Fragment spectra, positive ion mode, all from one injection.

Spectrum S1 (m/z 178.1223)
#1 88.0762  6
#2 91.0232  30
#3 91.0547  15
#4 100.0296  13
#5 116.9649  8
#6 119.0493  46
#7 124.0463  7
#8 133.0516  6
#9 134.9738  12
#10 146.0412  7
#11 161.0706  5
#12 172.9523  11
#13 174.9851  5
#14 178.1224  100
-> The ion is C11H16NO+. A better scan would help confirm this. Elutes at 2.0 min.

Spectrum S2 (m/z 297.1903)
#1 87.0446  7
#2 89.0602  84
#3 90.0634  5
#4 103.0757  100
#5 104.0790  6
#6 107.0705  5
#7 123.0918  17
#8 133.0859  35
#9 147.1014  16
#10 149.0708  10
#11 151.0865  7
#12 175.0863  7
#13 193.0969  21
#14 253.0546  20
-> Tentatively hexaethylene glycol monomethyl ether, COCCOCCOCCOCCOCCOCCO or a related isomer (C13H28O7, [M+H]+). Elutes at 2.0 min.
Possible structures for C13H28O7 [M+H]+ (probability): hexaethylene glycol monomethyl ether, COCCOCCOCCOCCOCCOCCO 0.44; not listed 0.56
Assigned peaks: 87.0446 C4H7O2+; 89.0602 C4H9O2+; 103.0757 C5H11O2+; 107.0705 C4H11O3+; 133.0859 C6H13O3+; 147.1014 C7H15O3+

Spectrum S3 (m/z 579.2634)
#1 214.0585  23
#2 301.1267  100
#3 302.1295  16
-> Best ion formula, uncertain: C24H44NaO14+. Another ion of the same compound would help confirm this. Elutes at 2.0 min.

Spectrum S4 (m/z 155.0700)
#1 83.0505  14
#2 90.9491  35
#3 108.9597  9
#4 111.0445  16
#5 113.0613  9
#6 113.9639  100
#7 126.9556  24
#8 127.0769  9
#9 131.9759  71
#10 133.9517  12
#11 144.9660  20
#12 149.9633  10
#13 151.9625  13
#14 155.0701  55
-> Best ion formula, uncertain: C8H11O3+. A better scan would help confirm this. Much of the strong signal is not assigned to this ion. Elutes at 2.0 min.

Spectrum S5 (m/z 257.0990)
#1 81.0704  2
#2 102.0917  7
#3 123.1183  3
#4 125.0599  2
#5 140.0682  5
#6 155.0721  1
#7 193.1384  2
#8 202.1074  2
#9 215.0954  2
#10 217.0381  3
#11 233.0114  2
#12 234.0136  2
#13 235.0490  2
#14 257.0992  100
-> The ion is C10H18NaO6+. Another ion of the same compound would help confirm this. Elutes at 2.0 min.

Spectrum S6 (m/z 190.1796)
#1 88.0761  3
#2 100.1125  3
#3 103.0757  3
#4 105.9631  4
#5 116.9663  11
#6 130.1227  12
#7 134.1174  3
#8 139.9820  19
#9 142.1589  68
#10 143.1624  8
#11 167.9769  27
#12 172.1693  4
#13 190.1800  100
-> Ion C10H24NO2+, likely [M+H]+ of C10H23NO2; structure open. Elutes at 2.0 min.
Assigned peaks: 88.0761 C4H10NO+; 100.1125 C6H14N+ (loss of C4H10O2); 103.0757 C5H11O2+ (loss of C5H13N); 130.1227 C7H16NO+ (loss of C3H8O); 134.1174 C6H16NO2+ (loss of C4H8); 142.1589 C9H20N+ (loss of CH4O2); 172.1693 C10H22NO+ (loss of H2O); 190.1800 C10H24NO2+ (precursor)

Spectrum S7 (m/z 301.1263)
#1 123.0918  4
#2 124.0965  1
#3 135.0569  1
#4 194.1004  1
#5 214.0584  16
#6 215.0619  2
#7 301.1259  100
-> Ion C13H18N4NaO3+, likely [M+Na]+ of C13H18N4O3; structure open. Another ion of the same compound would help confirm this. Elutes at 2.0 min.
Assigned peaks: 123.0918 C7H11N2+; 135.0569 C7H7N2O+; 214.0584 C9H9N3NaO2+ (loss of C4H9NO); 301.1259 C13H18N4NaO3+ (precursor)

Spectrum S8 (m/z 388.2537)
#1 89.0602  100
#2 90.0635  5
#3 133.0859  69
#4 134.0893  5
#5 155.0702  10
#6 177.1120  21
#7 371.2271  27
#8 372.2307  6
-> [M+NH4]+ of C16H34O9, probably Octaethylene glycol, OCCOCCOCCOCCOCCOCCOCCOCCO. Elutes at 2.0 min.
Possible structures for C16H34O9 [M+NH4]+ (probability): Octaethylene glycol, OCCOCCOCCOCCOCCOCCOCCOCCO 0.89; not listed 0.11
Assigned peaks: 89.0602 C4H9O2+ (piece *CCOCCO); 133.0859 C6H13O3+ (piece *CCOCCOCCO); 177.1120 C8H17O4+ (piece *CCOCCOCCOCCO); 371.2271 C16H35O9+ (loss of NH3)

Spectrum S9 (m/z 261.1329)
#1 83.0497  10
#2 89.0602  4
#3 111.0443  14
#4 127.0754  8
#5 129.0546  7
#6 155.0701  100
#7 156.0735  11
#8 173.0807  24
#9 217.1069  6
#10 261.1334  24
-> Probably not a sample metabolite as such: magnesium adduct ion, MgC12H19N3O2+. Elutes at 2.1 min.

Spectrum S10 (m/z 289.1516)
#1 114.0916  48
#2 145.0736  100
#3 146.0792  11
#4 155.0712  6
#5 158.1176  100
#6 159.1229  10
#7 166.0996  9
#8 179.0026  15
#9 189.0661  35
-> Formula candidates: C16H21N2O3+ (score 0.10, explains 70%). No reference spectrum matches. Elutes at 2.1 min.

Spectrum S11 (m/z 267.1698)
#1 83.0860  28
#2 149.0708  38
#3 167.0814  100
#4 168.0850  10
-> Best ion formula, uncertain: C14H23N2O3+. Elutes at 2.1 min.
Assigned peaks: 83.0860 C6H11+; 149.0708 C8H9N2O+; 167.0814 C8H11N2O2+

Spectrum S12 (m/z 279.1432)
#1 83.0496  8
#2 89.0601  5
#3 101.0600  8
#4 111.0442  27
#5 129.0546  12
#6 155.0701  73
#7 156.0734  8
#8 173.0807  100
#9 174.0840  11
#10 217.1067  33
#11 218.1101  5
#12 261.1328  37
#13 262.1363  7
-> Tentatively O=C(CCCCC(=O)OCCOCCO)OCCO or a related isomer (C12H22O7, [M+H]+). Class: Fatty Acyls. Elutes at 2.1 min.
Possible structures for C12H22O7 [M+H]+ (probability): O=C(CCCCC(=O)OCCOCCO)OCCO 0.27; 6-[2-[2-(2-hydroxyethoxy)ethoxy]ethoxy]-6-oxohexanoic acid, O=C(O)CCCCC(=O)OCCOCCOCCO 0.03; not listed 0.70
Assigned peaks: 83.0496 C5H7O+; 89.0601 C4H9O2+; 101.0600 C5H9O2+; 111.0442 C6H7O2+; 129.0546 C6H9O3+; 217.1067 C10H17O5+ (loss of C2H6O2); 261.1328 C12H21O6+ (loss of H2O)

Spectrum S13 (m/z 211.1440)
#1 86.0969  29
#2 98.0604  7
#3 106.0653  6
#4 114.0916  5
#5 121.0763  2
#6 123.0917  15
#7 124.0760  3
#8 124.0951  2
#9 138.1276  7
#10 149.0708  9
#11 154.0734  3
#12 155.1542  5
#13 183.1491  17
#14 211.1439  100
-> Ion C11H19N2O2+, likely [M+H]+ of C11H18N2O2; structure open. Elutes at 2.1 min.
Possible structures for C11H18N2O2 [M+H]+ (probability): Cyclo(proline-leucine), CC(C)CC1NC(=O)C2CCCN2C1=O 0.14; not listed 0.86
Assigned peaks: 86.0969 C5H12N+; 98.0604 C5H8NO+; 106.0653 C7H8N+; 114.0916 C6H12NO+ (loss of C5H7NO); 121.0763 C7H9N2+ (loss of C4H10O2); 123.0917 C7H11N2+ (loss of C4H8O2); 124.0760 C7H10NO+ (loss of C4H9NO); 138.1276 C9H16N+ (loss of C2H3NO2); 149.0708 C8H9N2O+ (loss of C3H10O); 155.1542 C9H19N2+ (loss of C2O2); 183.1491 C10H19N2O+ (loss of CO); 211.1439 C11H19N2O2+ (precursor)

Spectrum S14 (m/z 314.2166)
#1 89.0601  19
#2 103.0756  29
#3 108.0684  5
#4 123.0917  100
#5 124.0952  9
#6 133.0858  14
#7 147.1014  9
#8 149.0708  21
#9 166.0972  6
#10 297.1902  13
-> The ion is C13H32NO7+. Much of the strong signal is not assigned to this ion. Elutes at 2.1 min.

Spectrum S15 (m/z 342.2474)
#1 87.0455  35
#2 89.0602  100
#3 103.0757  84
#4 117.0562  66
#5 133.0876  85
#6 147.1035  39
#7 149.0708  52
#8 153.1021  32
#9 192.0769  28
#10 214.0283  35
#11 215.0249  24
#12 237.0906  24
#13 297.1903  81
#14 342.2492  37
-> Best ion formula, uncertain: C15H36NO7+. A better scan would help confirm this. Elutes at 2.1 min.
Assigned peaks: 87.0455 C4H7O2+; 89.0602 C4H9O2+; 103.0757 C5H11O2+; 117.0562 C5H9O3+; 133.0876 C6H13O3+; 147.1035 C7H15O3+; 297.1903 C13H29O7+ (loss of C2H7N); 342.2492 C15H36NO7+ (precursor)

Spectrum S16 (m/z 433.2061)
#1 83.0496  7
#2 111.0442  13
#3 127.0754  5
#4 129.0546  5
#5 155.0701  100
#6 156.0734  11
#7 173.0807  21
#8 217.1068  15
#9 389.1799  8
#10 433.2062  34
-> [M+H]+ of C20H32O10; best candidate, uncertain: 1,4,7,14,17,20-hexaoxacyclohexacosane-8,13,21,26-tetrone, O=C1CCCCC(=O)OCCOCCOC(=O)CCCCC(=O)OCCOCCO1. Elutes at 2.1 min.
Possible structures for C20H32O10 [M+H]+ (probability): 1,4,7,14,17,20-hexaoxacyclohexacosane-8,13,21,26-tetrone, O=C1CCCCC(=O)OCCOCCOC(=O)CCCCC(=O)OCCOCCO1 0.67; not listed 0.33
Assigned peaks: 83.0496 C5H7O+; 111.0442 C6H7O2+; 127.0754 C7H11O2+; 129.0546 C6H9O3+; 217.1068 C10H17O5+; 389.1799 C18H29O9+ (loss of C2H4O); 433.2062 C20H33O10+ (precursor)

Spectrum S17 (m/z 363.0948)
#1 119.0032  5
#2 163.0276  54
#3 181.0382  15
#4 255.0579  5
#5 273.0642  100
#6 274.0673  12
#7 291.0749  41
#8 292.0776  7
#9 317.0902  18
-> Neutral losses: CH2O2 to 317.0902. Formula candidates: C16H19N4O2S2+ (score 0.25, explains 97%). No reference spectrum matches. Elutes at 2.2 min.

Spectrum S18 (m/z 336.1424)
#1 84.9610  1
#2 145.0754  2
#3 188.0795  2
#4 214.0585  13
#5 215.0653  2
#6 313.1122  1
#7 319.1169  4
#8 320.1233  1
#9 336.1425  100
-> Ion C16H19N5NaO2+, likely [M+Na]+ of C16H19N5O2; structure open. Elutes at 2.2 min.
Assigned peaks: 188.0795 C8H11N3NaO+; 214.0585 C9H9N3NaO2+; 319.1169 C16H16N4NaO2+ (loss of NH3); 336.1425 C16H19N5NaO2+ (precursor)

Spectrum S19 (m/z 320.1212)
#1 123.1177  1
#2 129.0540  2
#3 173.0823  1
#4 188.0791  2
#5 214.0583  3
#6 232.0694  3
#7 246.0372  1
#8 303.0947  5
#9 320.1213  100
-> Ion C13H19N3NaO5+, likely [M+Na]+ of C13H19N3O5; structure open. Elutes at 2.2 min.
Assigned peaks: 123.1177 C9H15+; 188.0791 C8H11N3NaO+; 214.0583 C9H9N3NaO2+; 232.0694 C9H11N3NaO3+ (loss of C4H8O2); 246.0372 C10H9NNaO5+ (loss of C3H10N2); 303.0947 C13H16N2NaO5+ (loss of NH3); 320.1213 C13H19N3NaO5+ (precursor)

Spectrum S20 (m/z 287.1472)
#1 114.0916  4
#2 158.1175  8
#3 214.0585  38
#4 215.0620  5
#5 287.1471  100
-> Best ion formula, uncertain: C13H20N4NaO2+. Another ion of the same compound would help confirm this. Elutes at 2.2 min.
Assigned peaks: 114.0916 C6H12NO+; 158.1175 C8H16NO2+; 214.0585 C9H9N3NaO2+ (loss of C4H11N); 287.1471 C13H20N4NaO2+ (precursor)

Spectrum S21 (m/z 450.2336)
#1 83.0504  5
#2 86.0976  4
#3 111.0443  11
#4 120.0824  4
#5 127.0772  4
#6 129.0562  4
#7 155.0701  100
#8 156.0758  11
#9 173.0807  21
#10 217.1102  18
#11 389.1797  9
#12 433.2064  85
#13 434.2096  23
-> [M+NH4]+ of C20H32O10, probably 1,4,7,14,17,20-hexaoxacyclohexacosane-8,13,21,26-tetrone, O=C1CCCCC(=O)OCCOCCOC(=O)CCCCC(=O)OCCOCCO1. Elutes at 2.2 min.
Possible structures for C20H32O10 [M+NH4]+ (probability): 1,4,7,14,17,20-hexaoxacyclohexacosane-8,13,21,26-tetrone, O=C1CCCCC(=O)OCCOCCOC(=O)CCCCC(=O)OCCOCCO1 0.74; not listed 0.26
Assigned peaks: 83.0504 C5H7O+; 111.0443 C6H7O2+; 127.0772 C7H11O2+; 129.0562 C6H9O3+; 389.1797 C18H29O9+ (loss of C2H7NO); 433.2064 C20H33O10+ (loss of NH3)

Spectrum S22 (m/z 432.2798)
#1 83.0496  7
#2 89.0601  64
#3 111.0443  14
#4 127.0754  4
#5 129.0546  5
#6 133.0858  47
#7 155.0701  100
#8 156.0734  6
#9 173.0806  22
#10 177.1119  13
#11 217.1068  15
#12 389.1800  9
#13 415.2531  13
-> [M+NH4]+ of C18H38O10; best candidate, uncertain: Nonaethylene glycol, OCCOCCOCCOCCOCCOCCOCCOCCOCCO. Elutes at 2.2 min.
Possible structures for C18H38O10 [M+NH4]+ (probability): Nonaethylene glycol, OCCOCCOCCOCCOCCOCCOCCOCCOCCO 0.59; not listed 0.41
Assigned peaks: 83.0496 C5H7O+; 89.0601 C4H9O2+; 111.0443 C6H7O2+; 127.0754 C7H11O2+; 129.0546 C6H9O3+; 133.0858 C6H13O3+; 177.1119 C8H17O4+; 217.1068 C10H17O5+; 415.2531 C18H39O10+ (loss of NH3)

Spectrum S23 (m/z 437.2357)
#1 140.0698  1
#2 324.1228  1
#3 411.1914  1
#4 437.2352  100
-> The ion is C18H38NaO10+. Another ion of the same compound would help confirm this. Elutes at 2.2 min.

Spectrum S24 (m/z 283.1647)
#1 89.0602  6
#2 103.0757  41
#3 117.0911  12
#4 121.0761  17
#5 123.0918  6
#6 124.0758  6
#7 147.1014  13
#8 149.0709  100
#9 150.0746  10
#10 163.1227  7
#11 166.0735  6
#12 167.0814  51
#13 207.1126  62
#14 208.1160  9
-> Best ion formula, uncertain: C14H23N2O4+. Elutes at 2.2 min.
Assigned peaks: 103.0757 C5H11O2+; 117.0911 C6H13O2+; 121.0761 C7H9N2+; 123.0918 C7H11N2+; 124.0758 C7H10NO+; 147.1014 C7H15O3+; 149.0709 C8H9N2O+; 163.1227 C10H15N2+; 167.0814 C8H11N2O2+; 207.1126 C11H15N2O2+ (loss of C3H8O2)

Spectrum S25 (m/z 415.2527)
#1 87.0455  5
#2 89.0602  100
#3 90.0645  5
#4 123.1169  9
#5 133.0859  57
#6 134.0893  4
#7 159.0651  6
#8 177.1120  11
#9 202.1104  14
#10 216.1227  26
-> [M+H]+ of C18H38O10, probably Nonaethylene glycol, OCCOCCOCCOCCOCCOCCOCCOCCOCCO. Elutes at 2.2 min.
Possible structures for C18H38O10 [M+H]+ (probability): Nonaethylene glycol, OCCOCCOCCOCCOCCOCCOCCOCCOCCO 0.86; not listed 0.14
Assigned peaks: 87.0455 C4H7O2+; 89.0602 C4H9O2+ (piece *CCOCCO); 123.1169 C9H15+; 133.0859 C6H13O3+ (piece *CCOCCOCCO); 159.0651 C7H11O4+; 177.1120 C8H17O4+ (piece *CCOCCOCCOCCO)

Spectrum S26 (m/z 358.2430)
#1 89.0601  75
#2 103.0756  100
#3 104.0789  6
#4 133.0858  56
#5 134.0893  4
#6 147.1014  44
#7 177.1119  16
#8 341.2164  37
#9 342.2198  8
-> [M+NH4]+ of C15H32O8, probably COCCOCCOCCOCCOCCOCCOCCO. Class: Organooxygen compounds. Elutes at 2.2 min.
Possible structures for C15H32O8 [M+NH4]+ (probability): COCCOCCOCCOCCOCCOCCOCCO 0.76; not listed 0.24
Assigned peaks: 89.0601 C4H9O2+; 103.0756 C5H11O2+ (piece *CCOCCOC); 133.0858 C6H13O3+; 147.1014 C7H15O3+ (piece *CCOCCOCCOC); 177.1119 C8H17O4+; 341.2164 C15H33O8+ (loss of NH3)

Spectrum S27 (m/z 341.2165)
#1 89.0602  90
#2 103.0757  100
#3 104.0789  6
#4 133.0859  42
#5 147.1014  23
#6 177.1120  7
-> Tentatively COCCOCCOCCOCCOCCOCCOCCO or a related isomer (C15H32O8, [M+H]+). Class: Organooxygen compounds. Elutes at 2.3 min.
Possible structures for C15H32O8 [M+H]+ (probability): COCCOCCOCCOCCOCCOCCOCCO 0.41; not listed 0.59
Assigned peaks: 89.0602 C4H9O2+; 103.0757 C5H11O2+; 133.0859 C6H13O3+; 147.1014 C7H15O3+; 177.1120 C8H17O4+

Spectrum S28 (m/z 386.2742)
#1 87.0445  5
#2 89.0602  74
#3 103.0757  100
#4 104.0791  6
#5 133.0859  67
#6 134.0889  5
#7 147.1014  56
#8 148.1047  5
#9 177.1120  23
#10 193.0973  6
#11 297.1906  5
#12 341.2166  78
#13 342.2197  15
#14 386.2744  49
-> Best ion formula, uncertain: C17H40NO8+. Elutes at 2.3 min.
Assigned peaks: 87.0445 C4H7O2+; 89.0602 C4H9O2+; 103.0757 C5H11O2+; 133.0859 C6H13O3+; 147.1014 C7H15O3+; 177.1120 C8H17O4+; 297.1906 C13H29O7+ (loss of C4H11NO); 341.2166 C15H33O8+ (loss of C2H7N); 386.2744 C17H40NO8+ (precursor)

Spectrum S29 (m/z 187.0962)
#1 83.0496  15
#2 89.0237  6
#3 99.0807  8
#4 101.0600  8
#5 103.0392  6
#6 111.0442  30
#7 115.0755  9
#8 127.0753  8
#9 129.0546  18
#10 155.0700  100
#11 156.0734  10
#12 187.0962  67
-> Ion C9H15O4+, likely [M+H]+ of C9H14O4; structure open. Elutes at 2.3 min.
Assigned peaks: 83.0496 C5H7O+; 89.0237 C3H5O3+ (loss of C6H10O); 99.0807 C6H11O+ (loss of C3H4O3); 101.0600 C5H9O2+ (loss of C4H6O2); 103.0392 C4H7O3+ (loss of C5H8O); 111.0442 C6H7O2+ (loss of C3H8O2); 115.0755 C6H11O2+ (loss of C3H4O2); 127.0753 C7H11O2+ (loss of C2H4O2); 129.0546 C6H9O3+ (loss of C3H6O); 187.0962 C9H15O4+ (precursor)

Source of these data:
Sample origin: Homo sapiens
Instrument: Q Exactive
Preparation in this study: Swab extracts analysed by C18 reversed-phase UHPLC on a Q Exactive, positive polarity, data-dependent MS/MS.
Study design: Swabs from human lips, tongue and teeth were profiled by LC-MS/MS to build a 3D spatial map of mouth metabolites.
Material: mouth swab
Method: C18 RP-UHPLC, Q Exactive, positive mode
Project: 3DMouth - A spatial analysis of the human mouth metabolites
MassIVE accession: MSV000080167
